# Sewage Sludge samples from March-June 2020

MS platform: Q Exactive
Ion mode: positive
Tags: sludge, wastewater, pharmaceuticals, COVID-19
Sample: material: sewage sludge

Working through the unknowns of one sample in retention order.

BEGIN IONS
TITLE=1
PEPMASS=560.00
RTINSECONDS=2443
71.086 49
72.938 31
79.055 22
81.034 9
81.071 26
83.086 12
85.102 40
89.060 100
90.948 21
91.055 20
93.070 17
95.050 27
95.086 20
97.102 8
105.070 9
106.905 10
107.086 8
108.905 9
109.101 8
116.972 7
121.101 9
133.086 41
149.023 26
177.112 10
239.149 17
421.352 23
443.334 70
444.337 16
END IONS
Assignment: Small ions: 121.101 C9H13+, 109.101 C8H13+, 107.086 C8H11+, 105.070 C8H9+, 97.102 C7H13+, 95.086 C7H11+, 95.050 C6H7O+, 93.070 C7H9+, 91.055 C7H7+, 89.060 C4H9O2+, 85.102 C6H13+, 83.086 C6H11+, 81.071 C6H9+, 81.034 C5H5O+, 79.055 C6H7+, 71.086 C5H11+. No confident formula. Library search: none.

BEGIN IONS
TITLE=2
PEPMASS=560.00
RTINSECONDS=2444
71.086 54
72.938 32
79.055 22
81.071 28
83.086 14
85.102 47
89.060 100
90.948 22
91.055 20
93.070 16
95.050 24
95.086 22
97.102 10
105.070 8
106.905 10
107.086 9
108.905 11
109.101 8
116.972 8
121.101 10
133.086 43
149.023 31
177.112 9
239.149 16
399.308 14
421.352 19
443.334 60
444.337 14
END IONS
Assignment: Small ions: 121.101 C9H13+, 109.101 C8H13+, 107.086 C8H11+, 105.070 C8H9+, 97.102 C7H13+, 95.086 C7H11+, 95.050 C6H7O+, 93.070 C7H9+, 91.055 C7H7+, 89.060 C4H9O2+, 85.102 C6H13+, 83.086 C6H11+, 81.071 C6H9+, 79.055 C6H7+, 71.086 C5H11+. No confident formula. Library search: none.

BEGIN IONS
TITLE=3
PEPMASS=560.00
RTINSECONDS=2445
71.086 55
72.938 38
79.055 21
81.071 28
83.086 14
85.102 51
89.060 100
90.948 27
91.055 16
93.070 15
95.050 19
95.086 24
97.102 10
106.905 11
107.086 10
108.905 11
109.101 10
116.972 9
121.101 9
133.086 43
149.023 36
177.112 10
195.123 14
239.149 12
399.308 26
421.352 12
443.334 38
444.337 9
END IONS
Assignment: Small ions: 121.101 C9H13+, 109.101 C8H13+, 107.086 C8H11+, 97.102 C7H13+, 95.086 C7H11+, 95.050 C6H7O+, 93.070 C7H9+, 91.055 C7H7+, 89.060 C4H9O2+, 85.102 C6H13+, 83.086 C6H11+, 81.071 C6H9+, 79.055 C6H7+, 71.086 C5H11+. No confident formula. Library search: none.

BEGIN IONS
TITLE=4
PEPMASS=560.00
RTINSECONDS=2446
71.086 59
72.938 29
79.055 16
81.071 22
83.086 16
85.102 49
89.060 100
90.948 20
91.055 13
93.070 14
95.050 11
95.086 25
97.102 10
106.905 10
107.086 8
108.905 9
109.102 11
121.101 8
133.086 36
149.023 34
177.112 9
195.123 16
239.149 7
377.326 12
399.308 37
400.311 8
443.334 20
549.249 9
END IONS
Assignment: Small ions: 121.101 C9H13+, 109.102 C8H13+, 107.086 C8H11+, 97.102 C7H13+, 95.086 C7H11+, 95.050 C6H7O+, 93.070 C7H9+, 91.055 C7H7+, 89.060 C4H9O2+, 85.102 C6H13+, 83.086 C6H11+, 81.071 C6H9+, 79.055 C6H7+, 71.086 C5H11+. No confident formula. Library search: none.

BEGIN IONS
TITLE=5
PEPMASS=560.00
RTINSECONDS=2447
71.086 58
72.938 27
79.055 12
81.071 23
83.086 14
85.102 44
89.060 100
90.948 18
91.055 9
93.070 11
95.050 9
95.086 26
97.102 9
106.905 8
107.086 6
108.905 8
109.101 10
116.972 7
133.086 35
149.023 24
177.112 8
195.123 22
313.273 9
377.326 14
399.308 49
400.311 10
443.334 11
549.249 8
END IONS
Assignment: Small ions: 109.101 C8H13+, 107.086 C8H11+, 97.102 C7H13+, 95.086 C7H11+, 95.050 C6H7O+, 93.070 C7H9+, 91.055 C7H7+, 89.060 C4H9O2+, 85.102 C6H13+, 83.086 C6H11+, 81.071 C6H9+, 79.055 C6H7+, 71.086 C5H11+. No confident formula. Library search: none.

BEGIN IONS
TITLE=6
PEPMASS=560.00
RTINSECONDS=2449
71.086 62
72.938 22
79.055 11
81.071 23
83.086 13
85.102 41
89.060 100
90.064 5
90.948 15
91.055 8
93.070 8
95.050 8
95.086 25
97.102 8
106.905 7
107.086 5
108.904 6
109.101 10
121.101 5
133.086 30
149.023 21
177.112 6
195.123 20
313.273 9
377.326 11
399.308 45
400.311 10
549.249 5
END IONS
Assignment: Small ions: 109.101 C8H13+, 107.086 C8H11+, 97.102 C7H13+, 95.086 C7H11+, 95.050 C6H7O+, 93.070 C7H9+, 91.055 C7H7+, 89.060 C4H9O2+, 85.102 C6H13+, 83.086 C6H11+, 81.071 C6H9+, 79.055 C6H7+, 71.086 C5H11+. No confident formula. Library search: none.

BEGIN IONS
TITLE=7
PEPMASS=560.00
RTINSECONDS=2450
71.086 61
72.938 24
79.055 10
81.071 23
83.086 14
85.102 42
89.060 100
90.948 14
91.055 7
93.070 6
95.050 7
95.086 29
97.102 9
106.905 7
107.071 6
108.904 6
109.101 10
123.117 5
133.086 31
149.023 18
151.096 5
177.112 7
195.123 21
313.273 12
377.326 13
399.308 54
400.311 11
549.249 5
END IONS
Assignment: Small ions: 123.117 C9H15+, 109.101 C8H13+, 107.071 C4H11O3+, 97.102 C7H13+, 95.086 C7H11+, 95.050 C6H7O+, 93.070 C7H9+, 91.055 C7H7+, 89.060 C4H9O2+, 85.102 C6H13+, 83.086 C6H11+, 81.071 C6H9+, 79.055 C6H7+, 71.086 C5H11+. No confident formula. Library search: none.

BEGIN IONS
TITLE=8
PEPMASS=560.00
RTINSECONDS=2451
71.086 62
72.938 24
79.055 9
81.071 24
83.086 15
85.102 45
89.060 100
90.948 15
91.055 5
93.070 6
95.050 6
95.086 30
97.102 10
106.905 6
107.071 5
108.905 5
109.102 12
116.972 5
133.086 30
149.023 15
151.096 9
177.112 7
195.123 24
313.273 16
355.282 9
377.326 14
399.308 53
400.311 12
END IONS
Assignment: Small ions: 109.102 C8H13+, 107.071 C4H11O3+, 97.102 C7H13+, 95.086 C7H11+, 95.050 C6H7O+, 93.070 C7H9+, 91.055 C7H7+, 89.060 C4H9O2+, 85.102 C6H13+, 83.086 C6H11+, 81.071 C6H9+, 79.055 C6H7+, 71.086 C5H11+. No confident formula. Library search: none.

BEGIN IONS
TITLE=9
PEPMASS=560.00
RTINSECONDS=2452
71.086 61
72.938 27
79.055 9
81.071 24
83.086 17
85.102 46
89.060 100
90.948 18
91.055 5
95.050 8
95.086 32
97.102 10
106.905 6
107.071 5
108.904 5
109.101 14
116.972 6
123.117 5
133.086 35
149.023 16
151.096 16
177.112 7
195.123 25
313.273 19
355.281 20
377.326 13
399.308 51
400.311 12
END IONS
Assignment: Small ions: 123.117 C9H15+, 109.101 C8H13+, 107.071 C4H11O3+, 97.102 C7H13+, 95.086 C7H11+, 95.050 C6H7O+, 91.055 C7H7+, 89.060 C4H9O2+, 85.102 C6H13+, 83.086 C6H11+, 81.071 C6H9+, 79.055 C6H7+, 71.086 C5H11+. No confident formula. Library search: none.

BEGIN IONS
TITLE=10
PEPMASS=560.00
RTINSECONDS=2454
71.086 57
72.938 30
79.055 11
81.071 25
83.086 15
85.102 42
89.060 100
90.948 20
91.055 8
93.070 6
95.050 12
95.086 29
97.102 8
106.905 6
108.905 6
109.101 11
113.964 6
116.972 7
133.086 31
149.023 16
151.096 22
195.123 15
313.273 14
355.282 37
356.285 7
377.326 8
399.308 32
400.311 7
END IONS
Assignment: Small ions: 109.101 C8H13+, 97.102 C7H13+, 95.086 C7H11+, 95.050 C6H7O+, 93.070 C7H9+, 91.055 C7H7+, 89.060 C4H9O2+, 85.102 C6H13+, 83.086 C6H11+, 81.071 C6H9+, 79.055 C6H7+, 71.086 C5H11+. No confident formula. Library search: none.

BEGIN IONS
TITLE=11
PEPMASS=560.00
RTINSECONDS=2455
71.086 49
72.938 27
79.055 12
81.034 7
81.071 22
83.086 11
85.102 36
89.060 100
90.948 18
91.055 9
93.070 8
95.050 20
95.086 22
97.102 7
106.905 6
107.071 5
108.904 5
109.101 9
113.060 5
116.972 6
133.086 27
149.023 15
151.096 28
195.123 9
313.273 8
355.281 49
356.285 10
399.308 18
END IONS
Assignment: Small ions: 113.060 C6H9O2+, 109.101 C8H13+, 97.102 C7H13+, 95.086 C7H11+, 95.050 C6H7O+, 93.070 C7H9+, 91.055 C7H7+, 89.060 C4H9O2+, 85.102 C6H13+, 83.086 C6H11+, 81.071 C6H9+, 81.034 C5H5O+, 79.055 C6H7+, 71.086 C5H11+. No confident formula. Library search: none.

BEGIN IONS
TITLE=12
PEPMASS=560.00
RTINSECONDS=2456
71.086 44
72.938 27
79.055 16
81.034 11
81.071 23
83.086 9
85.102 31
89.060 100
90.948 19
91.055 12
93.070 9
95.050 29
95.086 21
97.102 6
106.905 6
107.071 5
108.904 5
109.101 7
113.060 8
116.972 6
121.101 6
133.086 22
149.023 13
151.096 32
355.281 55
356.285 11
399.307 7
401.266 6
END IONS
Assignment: Small ions: 121.101 C9H13+, 113.060 C6H9O2+, 109.101 C8H13+, 97.102 C7H13+, 95.086 C7H11+, 95.050 C6H7O+, 93.070 C7H9+, 91.055 C7H7+, 89.060 C4H9O2+, 85.102 C6H13+, 83.086 C6H11+, 81.071 C6H9+, 81.034 C5H5O+, 79.055 C6H7+, 71.086 C5H11+. No confident formula. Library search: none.

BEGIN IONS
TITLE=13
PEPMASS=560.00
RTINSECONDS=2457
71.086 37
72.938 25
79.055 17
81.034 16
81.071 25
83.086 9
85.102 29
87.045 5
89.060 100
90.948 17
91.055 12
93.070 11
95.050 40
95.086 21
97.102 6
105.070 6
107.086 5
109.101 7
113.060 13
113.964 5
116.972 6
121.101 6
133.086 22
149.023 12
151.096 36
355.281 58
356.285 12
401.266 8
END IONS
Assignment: Small ions: 121.101 C9H13+, 113.060 C6H9O2+, 109.101 C8H13+, 107.086 C8H11+, 105.070 C8H9+, 97.102 C7H13+, 95.086 C7H11+, 95.050 C6H7O+, 93.070 C7H9+, 91.055 C7H7+, 89.060 C4H9O2+, 87.045 C4H7O2+, 85.102 C6H13+, 83.086 C6H11+, 81.071 C6H9+, 81.034 C5H5O+, 79.055 C6H7+, 71.086 C5H11+. No confident formula. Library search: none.

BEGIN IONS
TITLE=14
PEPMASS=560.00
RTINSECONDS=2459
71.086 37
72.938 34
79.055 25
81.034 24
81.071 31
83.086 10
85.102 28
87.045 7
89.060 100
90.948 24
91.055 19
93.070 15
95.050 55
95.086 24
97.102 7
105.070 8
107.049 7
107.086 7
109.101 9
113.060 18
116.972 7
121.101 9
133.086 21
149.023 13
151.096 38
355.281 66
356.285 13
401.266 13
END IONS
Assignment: Small ions: 121.101 C9H13+, 113.060 C6H9O2+, 109.101 C8H13+, 107.086 C8H11+, 107.049 C7H7O+, 105.070 C8H9+, 97.102 C7H13+, 95.086 C7H11+, 95.050 C6H7O+, 93.070 C7H9+, 91.055 C7H7+, 89.060 C4H9O2+, 87.045 C4H7O2+, 85.102 C6H13+, 83.086 C6H11+, 81.071 C6H9+, 81.034 C5H5O+, 79.055 C6H7+, 71.086 C5H11+. No confident formula. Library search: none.

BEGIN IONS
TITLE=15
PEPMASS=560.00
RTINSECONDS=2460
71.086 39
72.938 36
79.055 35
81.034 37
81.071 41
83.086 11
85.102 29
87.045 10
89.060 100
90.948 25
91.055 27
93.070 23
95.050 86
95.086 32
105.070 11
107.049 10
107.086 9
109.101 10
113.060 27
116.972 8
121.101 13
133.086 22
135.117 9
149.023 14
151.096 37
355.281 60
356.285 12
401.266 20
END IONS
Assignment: Small ions: 135.117 C10H15+, 121.101 C9H13+, 113.060 C6H9O2+, 109.101 C8H13+, 107.086 C8H11+, 107.049 C7H7O+, 105.070 C8H9+, 95.086 C7H11+, 95.050 C6H7O+, 93.070 C7H9+, 91.055 C7H7+, 89.060 C4H9O2+, 87.045 C4H7O2+, 85.102 C6H13+, 83.086 C6H11+, 81.071 C6H9+, 81.034 C5H5O+, 79.055 C6H7+, 71.086 C5H11+. No confident formula. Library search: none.

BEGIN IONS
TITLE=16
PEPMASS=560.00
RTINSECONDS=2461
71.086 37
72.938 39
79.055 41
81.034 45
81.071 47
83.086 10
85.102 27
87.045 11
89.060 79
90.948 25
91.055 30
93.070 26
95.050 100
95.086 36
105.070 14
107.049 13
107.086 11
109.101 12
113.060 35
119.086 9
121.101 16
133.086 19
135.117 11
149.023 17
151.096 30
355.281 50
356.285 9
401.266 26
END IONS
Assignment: Small ions: 135.117 C10H15+, 121.101 C9H13+, 119.086 C9H11+, 113.060 C6H9O2+, 109.101 C8H13+, 107.086 C8H11+, 107.049 C7H7O+, 105.070 C8H9+, 95.086 C7H11+, 95.050 C6H7O+, 93.070 C7H9+, 91.055 C7H7+, 89.060 C4H9O2+, 87.045 C4H7O2+, 85.102 C6H13+, 83.086 C6H11+, 81.071 C6H9+, 81.034 C5H5O+, 79.055 C6H7+, 71.086 C5H11+. No confident formula. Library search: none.

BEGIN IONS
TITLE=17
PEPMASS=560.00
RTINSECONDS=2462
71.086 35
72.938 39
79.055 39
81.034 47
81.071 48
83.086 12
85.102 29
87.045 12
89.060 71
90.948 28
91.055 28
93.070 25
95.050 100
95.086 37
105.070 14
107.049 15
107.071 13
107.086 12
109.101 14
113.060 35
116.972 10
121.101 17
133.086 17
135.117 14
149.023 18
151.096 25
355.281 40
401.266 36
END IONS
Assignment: Small ions: 135.117 C10H15+, 121.101 C9H13+, 113.060 C6H9O2+, 109.101 C8H13+, 107.086 C8H11+, 107.071 C4H11O3+, 107.049 C7H7O+, 105.070 C8H9+, 95.086 C7H11+, 95.050 C6H7O+, 93.070 C7H9+, 91.055 C7H7+, 89.060 C4H9O2+, 87.045 C4H7O2+, 85.102 C6H13+, 83.086 C6H11+, 81.071 C6H9+, 81.034 C5H5O+, 79.055 C6H7+, 71.086 C5H11+. No confident formula. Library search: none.

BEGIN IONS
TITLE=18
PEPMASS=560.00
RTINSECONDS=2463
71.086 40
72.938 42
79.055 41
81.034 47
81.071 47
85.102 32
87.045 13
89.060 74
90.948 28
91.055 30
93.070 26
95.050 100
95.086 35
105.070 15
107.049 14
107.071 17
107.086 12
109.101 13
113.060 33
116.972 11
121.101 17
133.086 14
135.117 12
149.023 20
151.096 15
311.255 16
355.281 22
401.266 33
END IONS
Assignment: Small ions: 135.117 C10H15+, 121.101 C9H13+, 113.060 C6H9O2+, 109.101 C8H13+, 107.086 C8H11+, 107.071 C4H11O3+, 107.049 C7H7O+, 105.070 C8H9+, 95.086 C7H11+, 95.050 C6H7O+, 93.070 C7H9+, 91.055 C7H7+, 89.060 C4H9O2+, 87.045 C4H7O2+, 85.102 C6H13+, 81.071 C6H9+, 81.034 C5H5O+, 79.055 C6H7+, 71.086 C5H11+. No confident formula. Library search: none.

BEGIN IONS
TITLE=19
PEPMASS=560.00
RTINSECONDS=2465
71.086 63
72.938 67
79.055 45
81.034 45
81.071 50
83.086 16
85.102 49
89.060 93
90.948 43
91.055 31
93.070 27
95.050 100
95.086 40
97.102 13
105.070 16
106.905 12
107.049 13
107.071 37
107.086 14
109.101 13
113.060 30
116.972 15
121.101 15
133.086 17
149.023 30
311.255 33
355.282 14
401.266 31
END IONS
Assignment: Small ions: 121.101 C9H13+, 113.060 C6H9O2+, 109.101 C8H13+, 107.086 C8H11+, 107.071 C4H11O3+, 107.049 C7H7O+, 105.070 C8H9+, 97.102 C7H13+, 95.086 C7H11+, 95.050 C6H7O+, 93.070 C7H9+, 91.055 C7H7+, 89.060 C4H9O2+, 85.102 C6H13+, 83.086 C6H11+, 81.071 C6H9+, 81.034 C5H5O+, 79.055 C6H7+, 71.086 C5H11+. No confident formula. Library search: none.
